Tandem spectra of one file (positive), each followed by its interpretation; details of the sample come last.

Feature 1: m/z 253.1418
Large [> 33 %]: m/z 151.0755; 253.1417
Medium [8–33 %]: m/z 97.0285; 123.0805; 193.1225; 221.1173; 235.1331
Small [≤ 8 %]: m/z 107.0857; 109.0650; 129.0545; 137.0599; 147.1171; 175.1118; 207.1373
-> Small ions: 151.0755 C9H11O2+, 147.1171 C11H15+, 137.0599 C8H9O2+, 129.0545 C6H9O3+, 123.0805 C8H11O+, 109.0650 C7H9O+, 107.0857 C8H11+, 97.0285 C5H5O2+. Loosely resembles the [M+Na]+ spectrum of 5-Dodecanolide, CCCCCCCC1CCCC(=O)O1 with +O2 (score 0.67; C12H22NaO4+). Observed at 8.0 min.

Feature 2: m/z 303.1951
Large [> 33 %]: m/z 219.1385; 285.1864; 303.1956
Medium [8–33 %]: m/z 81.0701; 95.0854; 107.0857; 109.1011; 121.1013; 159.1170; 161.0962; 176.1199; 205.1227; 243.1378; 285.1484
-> Tentative composition C19H27O3+. A better scan would help confirm this. (p = 0.88). Observed at 9.1 min.
Peak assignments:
- m/z 81.0701 C6H9+
- m/z 95.0854 C7H11+
- m/z 107.0857 C8H11+
- m/z 109.1011 C8H13+
- m/z 121.1013 C9H13+
- m/z 159.1170 C12H15+
- m/z 161.0962 C11H13O+
- m/z 176.1199 C12H16O+•
- m/z 205.1227 C13H17O2+ (C6H10O lost)
- m/z 219.1385 C14H19O2+ (C5H8O lost)
- m/z 243.1378 C16H19O2+ (C3H8O lost)
- m/z 303.1956 precursor
Chance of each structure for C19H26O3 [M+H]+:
- 19-hydroxyandrost-4-ene-3,17-dione, CC12CCC3C(CCC4=CC(=O)CCC43CO)C1CCC2=O 0.13
- CC(C=CC1(O)C(C)=C(C2CCC2)C(=O)CC1(C)C)=CC=O 0.04
- CC1=CCC(C)C2=C(C)C(C)(OC2=O)C(C)(C)C=C(C)C1=O 0.04
- other 0.79

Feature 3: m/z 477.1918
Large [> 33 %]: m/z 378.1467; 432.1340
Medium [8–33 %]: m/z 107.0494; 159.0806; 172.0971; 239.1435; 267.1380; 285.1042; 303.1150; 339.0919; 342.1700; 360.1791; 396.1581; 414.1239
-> Mass differences fit C2H7N to 432.1340. Small ions: 172.0971 C8H14NO3+, 107.0494 C7H7O+. Observed at 9.6 min.

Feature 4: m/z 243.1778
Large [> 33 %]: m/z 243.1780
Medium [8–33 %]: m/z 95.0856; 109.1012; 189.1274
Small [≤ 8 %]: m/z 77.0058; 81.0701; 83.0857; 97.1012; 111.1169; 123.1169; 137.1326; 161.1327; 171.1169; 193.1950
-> C14H27OS+; most likely C14H26OS as [M+H]+. No structure assigned. (p = 0.76). Observed at 9.6 min.
Peak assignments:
- m/z 77.0058 C2H5OS+
- m/z 81.0701 C6H9+
- m/z 83.0857 C6H11+
- m/z 95.0856 C7H11+
- m/z 97.1012 C7H13+
- m/z 109.1012 C8H13+
- m/z 111.1169 C8H15+
- m/z 123.1169 C9H15+
- m/z 137.1326 C10H17+
- m/z 161.1327 C12H17+ (C2H10OS lost)
- m/z 193.1950 C14H25+ (H2OS lost)
- m/z 243.1780 precursor

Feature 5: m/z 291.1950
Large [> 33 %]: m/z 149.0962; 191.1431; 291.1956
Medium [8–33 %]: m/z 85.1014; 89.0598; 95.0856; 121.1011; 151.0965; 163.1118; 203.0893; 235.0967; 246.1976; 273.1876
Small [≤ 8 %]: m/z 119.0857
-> Tentative composition C18H27O3+. (p = 0.52). Observed at 10.1 min.
Peak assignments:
- m/z 85.1014 C6H13+
- m/z 95.0856 C7H11+
- m/z 119.0857 C9H11+
- m/z 121.1011 C9H13+
- m/z 149.0962 C10H13O+
- m/z 163.1118 C11H15O+
- m/z 191.1431 C13H19O+
- m/z 246.1976 C17H26O+•
- m/z 291.1956 precursor

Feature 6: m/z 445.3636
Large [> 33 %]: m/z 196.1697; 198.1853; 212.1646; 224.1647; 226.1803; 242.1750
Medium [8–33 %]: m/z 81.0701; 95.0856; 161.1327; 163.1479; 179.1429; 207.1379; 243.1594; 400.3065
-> Mass differences fit C2H7N to 400.3065. Formula candidates: C24H49N2O5+ 0.81. Under C24H49N2O5+: fragments: 400.3065 C22H42NO5+, 243.1594 C13H23O4+, 242.1750 C13H24NO3+, 226.1803 C13H24NO2+, 224.1647 C13H22NO2+, 212.1646 C12H22NO2+, 207.1379 C13H19O2+, 198.1853 C12H24NO+, 196.1697 C12H22NO+, 179.1429 C12H19O+, 163.1479 C12H19+, 161.1327 C12H17+, 95.0856 C7H11+, 81.0701 C6H9+. Observed at 10.1 min.

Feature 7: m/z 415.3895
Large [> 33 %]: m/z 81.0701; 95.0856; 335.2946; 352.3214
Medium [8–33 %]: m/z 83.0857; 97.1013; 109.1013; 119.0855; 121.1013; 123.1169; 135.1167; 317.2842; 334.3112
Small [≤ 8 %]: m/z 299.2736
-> Small ions: 135.1167 C10H15+, 123.1169 C9H15+, 121.1013 C9H13+, 119.0855 C9H11+, 109.1013 C8H13+, 97.1013 C7H13+, 95.0856 C7H11+, 83.0857 C6H11+, 81.0701 C6H9+. Formula candidates: C24H51N2O3+ 0.48. Observed at 9.7 min.

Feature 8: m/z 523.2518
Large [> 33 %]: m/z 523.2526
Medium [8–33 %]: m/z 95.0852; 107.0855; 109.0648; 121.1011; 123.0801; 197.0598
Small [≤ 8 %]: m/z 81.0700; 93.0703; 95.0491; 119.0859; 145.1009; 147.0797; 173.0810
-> C25H40NaO10+; most likely C25H40O10 as [M+Na]+. No structure assigned. Another ion of the same compound would help confirm this. (p = 0.73). Observed at 8.3 min.
Peak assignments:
- m/z 81.0700 C6H9+
- m/z 93.0703 C7H9+
- m/z 95.0491 C6H7O+
- m/z 95.0852 C7H11+
- m/z 107.0855 C8H11+
- m/z 109.0648 C7H9O+
- m/z 119.0859 C9H11+
- m/z 121.1011 C9H13+
- m/z 123.0801 C8H11O+
- m/z 145.1009 C11H13+
- m/z 147.0797 C10H11O+
- m/z 173.0810 C8H13O4+
- m/z 197.0598 C13H9O2+
- m/z 523.2526 precursor

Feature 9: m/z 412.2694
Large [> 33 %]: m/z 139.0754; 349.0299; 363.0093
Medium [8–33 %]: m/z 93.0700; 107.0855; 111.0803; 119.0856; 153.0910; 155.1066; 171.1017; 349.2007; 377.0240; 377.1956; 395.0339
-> C22H38NO6+; most likely C22H34O6 as [M+NH4]+. No structure assigned. (p = 0.73). Observed at 8.6 min.
Peak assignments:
- m/z 93.0700 C7H9+
- m/z 107.0855 C8H11+
- m/z 111.0803 C7H11O+
- m/z 119.0856 C9H11+
- m/z 139.0754 C8H11O2+
- m/z 153.0910 C9H13O2+
- m/z 155.1066 C9H15O2+
- m/z 171.1017 C9H15O3+
- m/z 349.2007 C20H29O5+ (C2H9NO lost)

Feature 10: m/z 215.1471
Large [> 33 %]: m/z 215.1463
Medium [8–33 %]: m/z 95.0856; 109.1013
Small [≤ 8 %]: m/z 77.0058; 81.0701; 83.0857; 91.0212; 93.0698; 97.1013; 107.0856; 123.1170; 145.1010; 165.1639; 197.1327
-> C12H23OS+; most likely C12H22OS as [M+H]+. No structure assigned. (p = 0.90). Observed at 8.2 min.
Peak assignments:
- m/z 77.0058 C2H5OS+
- m/z 81.0701 C6H9+
- m/z 83.0857 C6H11+
- m/z 91.0212 C3H7OS+
- m/z 93.0698 C7H9+
- m/z 95.0856 C7H11+
- m/z 97.1013 C7H13+
- m/z 107.0856 C8H11+
- m/z 109.1013 C8H13+
- m/z 123.1170 C9H15+ (C3H8OS lost)
- m/z 165.1639 C12H21+ (H2OS lost)
- m/z 215.1463 precursor

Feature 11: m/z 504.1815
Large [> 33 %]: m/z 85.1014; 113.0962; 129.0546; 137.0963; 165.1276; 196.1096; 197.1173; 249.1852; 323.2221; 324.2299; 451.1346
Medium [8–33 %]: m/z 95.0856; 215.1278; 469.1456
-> Mass differences fit H2O + NH3 to 469.1456. Small ions: 165.1276 C11H17O+, 137.0963 C9H13O+, 129.0546 C6H9O3+, 113.0962 C7H13O+, 95.0856 C7H11+, 85.1014 C6H13+. Formula candidates: C16H36NNaO13P+ 0.09. Observed at 9.7 min.

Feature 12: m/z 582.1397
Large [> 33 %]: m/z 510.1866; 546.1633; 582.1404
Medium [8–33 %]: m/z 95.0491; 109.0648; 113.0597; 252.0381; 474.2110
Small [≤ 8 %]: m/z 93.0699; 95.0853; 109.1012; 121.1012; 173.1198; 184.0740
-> Mass differences fit HCl to 546.1633. Small ions: 121.1012 C9H13+, 113.0597 C6H9O2+, 109.1012 C8H13+, 109.0648 C7H9O+, 95.0853 C7H11+, 95.0491 C6H7O+, 93.0699 C7H9+. Observed at 9.4 min.

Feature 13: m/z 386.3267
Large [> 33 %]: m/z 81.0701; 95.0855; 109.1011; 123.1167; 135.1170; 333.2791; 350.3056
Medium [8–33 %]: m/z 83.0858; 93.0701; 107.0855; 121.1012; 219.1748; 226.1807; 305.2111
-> Tentative composition C22H44NO4+. (p = 0.75). Observed at 9.7 min.
Peak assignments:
- m/z 81.0701 C6H9+
- m/z 83.0858 C6H11+
- m/z 93.0701 C7H9+
- m/z 95.0855 C7H11+
- m/z 107.0855 C8H11+
- m/z 109.1011 C8H13+
- m/z 121.1012 C9H13+
- m/z 123.1167 C9H15+
- m/z 135.1170 C10H15+
- m/z 226.1807 C13H24NO2+
- m/z 333.2791 C22H37O2+ (2 H2O + NH3 lost)
- m/z 350.3056 C22H40NO2+ (2 H2O lost)

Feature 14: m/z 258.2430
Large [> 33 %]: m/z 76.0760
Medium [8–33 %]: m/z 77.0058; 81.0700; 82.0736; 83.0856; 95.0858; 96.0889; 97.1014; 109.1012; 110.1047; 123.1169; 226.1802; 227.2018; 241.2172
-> C15H32NO2+; most likely C15H31NO2 as [M+H]+. No structure assigned. (p = 0.81). Observed at 10.1 min.
Peak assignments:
- m/z 76.0760 C3H10NO+
- m/z 81.0700 C6H9+
- m/z 83.0856 C6H11+
- m/z 95.0858 C7H11+
- m/z 97.1014 C7H13+
- m/z 109.1012 C8H13+
- m/z 123.1169 C9H15+
- m/z 241.2172 C15H29O2+ (NH3 lost)

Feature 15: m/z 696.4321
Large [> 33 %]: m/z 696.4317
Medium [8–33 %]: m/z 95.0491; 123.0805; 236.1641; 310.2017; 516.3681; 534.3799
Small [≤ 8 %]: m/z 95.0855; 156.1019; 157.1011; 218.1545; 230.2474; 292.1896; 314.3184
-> Tentative composition C37H62NO11+. (p = 0.54). Observed at 8.8 min.
Peak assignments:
- m/z 95.0491 C6H7O+
- m/z 95.0855 C7H11+
- m/z 123.0805 C8H11O+
- m/z 156.1019 C8H14NO2+
- m/z 157.1011 C12H13+
- m/z 218.1545 C14H20NO+
- m/z 230.2474 C14H32NO+
- m/z 236.1641 C14H22NO2+
- m/z 310.2017 C17H28NO4+
- m/z 516.3681 C31H50NO5+
- m/z 534.3799 C31H52NO6+
- m/z 696.4317 precursor

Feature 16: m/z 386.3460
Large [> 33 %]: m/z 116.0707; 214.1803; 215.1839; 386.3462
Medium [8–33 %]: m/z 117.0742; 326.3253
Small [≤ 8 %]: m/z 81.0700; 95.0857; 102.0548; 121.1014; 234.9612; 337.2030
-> C22H45N2O3+; most likely C22H44N2O3 as [M+H]+. No structure assigned. What was isolated is the M+1 isotope of that ion. (p = 0.71). Observed at 9.1 min.

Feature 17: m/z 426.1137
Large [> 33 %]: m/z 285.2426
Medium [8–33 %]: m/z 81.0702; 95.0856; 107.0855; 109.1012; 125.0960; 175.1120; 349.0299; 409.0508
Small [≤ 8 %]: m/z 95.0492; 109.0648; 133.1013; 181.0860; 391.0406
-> Small ions: 133.1013 C10H13+, 125.0960 C8H13O+, 109.1012 C8H13+, 109.0648 C7H9O+, 107.0855 C8H11+, 95.0856 C7H11+, 95.0492 C6H7O+, 81.0702 C6H9+. Observed at 9.4 min.

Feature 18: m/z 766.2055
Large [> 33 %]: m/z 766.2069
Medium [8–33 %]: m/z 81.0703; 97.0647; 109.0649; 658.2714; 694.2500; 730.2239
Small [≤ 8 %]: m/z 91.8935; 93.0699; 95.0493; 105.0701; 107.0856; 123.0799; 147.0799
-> Small ions: 109.0649 C7H9O+, 107.0856 C8H11+, 105.0701 C8H9+, 97.0647 C6H9O+, 95.0493 C6H7O+, 93.0699 C7H9+, 81.0703 C6H9+. Observed at 9.3 min.

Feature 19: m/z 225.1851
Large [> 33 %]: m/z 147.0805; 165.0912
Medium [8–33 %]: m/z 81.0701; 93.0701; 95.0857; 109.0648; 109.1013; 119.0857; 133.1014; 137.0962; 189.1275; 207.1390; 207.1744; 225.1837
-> C14H25O2+; most likely C14H24O2 as [M+H]+. No structure assigned. Observed at 8.0 min.

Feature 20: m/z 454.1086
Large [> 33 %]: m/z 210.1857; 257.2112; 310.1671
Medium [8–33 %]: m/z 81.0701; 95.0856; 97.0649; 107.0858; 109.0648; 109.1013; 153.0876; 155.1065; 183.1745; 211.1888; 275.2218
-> Small ions: 155.1065 C9H15O2+, 109.1013 C8H13+, 109.0648 C7H9O+, 107.0858 C8H11+, 97.0649 C6H9O+, 95.0856 C7H11+, 81.0701 C6H9+. Observed at 9.2 min.

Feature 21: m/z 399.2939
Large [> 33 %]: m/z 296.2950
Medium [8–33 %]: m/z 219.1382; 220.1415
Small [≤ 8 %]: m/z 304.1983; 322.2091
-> Tentative composition C22H40NO5+. What was isolated is the M+1 isotope of that ion. (p = 0.55). Observed at 9.9 min.

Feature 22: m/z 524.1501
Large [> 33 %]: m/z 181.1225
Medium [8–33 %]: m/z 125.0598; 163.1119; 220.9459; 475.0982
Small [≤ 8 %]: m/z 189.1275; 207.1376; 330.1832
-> Small ions: 163.1119 C11H15O+, 125.0598 C7H9O2+. Formula candidates: C18H32NNaO13P+ 0.15. Observed at 8.4 min.

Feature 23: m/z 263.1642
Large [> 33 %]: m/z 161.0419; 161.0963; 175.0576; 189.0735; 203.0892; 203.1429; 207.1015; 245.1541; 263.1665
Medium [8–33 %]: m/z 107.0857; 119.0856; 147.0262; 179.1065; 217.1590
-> The ion is C16H23O3+. (p = 1.00). Observed at 9.8 min.
Peak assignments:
- m/z 107.0857 C8H11+
- m/z 119.0856 C9H11+
- m/z 161.0963 C11H13O+
- m/z 179.1065 C11H15O2+ (C5H8O lost)
- m/z 203.1429 C14H19O+ (C2H4O2 lost)
- m/z 207.1015 C12H15O3+ (C4H8 lost)
- m/z 217.1590 C15H21O+ (CH2O2 lost)
- m/z 245.1541 C16H21O2+ (H2O lost)
- m/z 263.1665 precursor

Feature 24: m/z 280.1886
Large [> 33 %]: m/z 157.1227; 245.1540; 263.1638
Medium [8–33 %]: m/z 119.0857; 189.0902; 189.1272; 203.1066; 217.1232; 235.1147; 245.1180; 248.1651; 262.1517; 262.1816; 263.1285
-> Small ions: 157.1227 C9H17O2+. Observed at 7.9 min.

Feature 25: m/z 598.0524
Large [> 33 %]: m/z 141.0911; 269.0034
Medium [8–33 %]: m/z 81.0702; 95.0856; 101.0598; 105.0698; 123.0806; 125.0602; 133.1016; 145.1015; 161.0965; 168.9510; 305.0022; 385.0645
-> Small ions: 145.1015 C11H13+, 141.0911 C8H13O2+, 133.1016 C10H13+, 125.0602 C7H9O2+, 123.0806 C8H11O+, 105.0698 C8H9+, 101.0598 C5H9O2+, 95.0856 C7H11+, 81.0702 C6H9+. Observed at 9.8 min.

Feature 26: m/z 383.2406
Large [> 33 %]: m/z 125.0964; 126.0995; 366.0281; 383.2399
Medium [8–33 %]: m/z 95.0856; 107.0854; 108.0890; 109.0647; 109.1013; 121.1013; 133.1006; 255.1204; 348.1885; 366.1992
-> Small ions: 125.0964 C8H13O+, 121.1013 C9H13+, 109.1013 C8H13+, 109.0647 C7H9O+, 107.0854 C8H11+, 95.0856 C7H11+. Observed at 8.5 min.

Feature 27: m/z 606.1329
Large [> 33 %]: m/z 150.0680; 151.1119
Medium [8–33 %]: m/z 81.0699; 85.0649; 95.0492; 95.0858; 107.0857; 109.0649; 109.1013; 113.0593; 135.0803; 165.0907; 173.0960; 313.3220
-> Small ions: 151.1119 C10H15O+, 135.0803 C9H11O+, 113.0593 C6H9O2+, 109.1013 C8H13+, 109.0649 C7H9O+, 107.0857 C8H11+, 95.0858 C7H11+, 95.0492 C6H7O+, 85.0649 C5H9O+, 81.0699 C6H9+. Observed at 9.1 min.

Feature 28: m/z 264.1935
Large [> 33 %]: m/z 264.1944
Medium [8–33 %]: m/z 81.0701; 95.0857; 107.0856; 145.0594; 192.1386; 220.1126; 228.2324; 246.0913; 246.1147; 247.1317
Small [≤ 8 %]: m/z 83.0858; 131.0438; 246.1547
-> The ion is C14H27NNaO2+. Another ion of the same compound would help confirm this. Observed at 8.3 min.

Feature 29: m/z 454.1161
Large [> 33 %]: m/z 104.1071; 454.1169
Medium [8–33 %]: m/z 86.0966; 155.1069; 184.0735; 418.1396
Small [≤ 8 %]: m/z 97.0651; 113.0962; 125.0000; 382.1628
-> Mass differences fit HCl to 418.1396. Small ions: 155.1069 C9H15O2+, 104.1071 C5H14NO+, 86.0966 C5H12N+. Commonly read as 104.1071 (choline), though other structures fit. Formula candidates: C23H21ClN3O5+ 0.28. Observed at 9.6 min.

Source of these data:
Source given for the study: Ocean Environmental Samples
Instrument: Q Exactive
This injection: method: Q Exactive LC-MS
Data set: 220420 PlumesBlooms EnvMetabOrbi
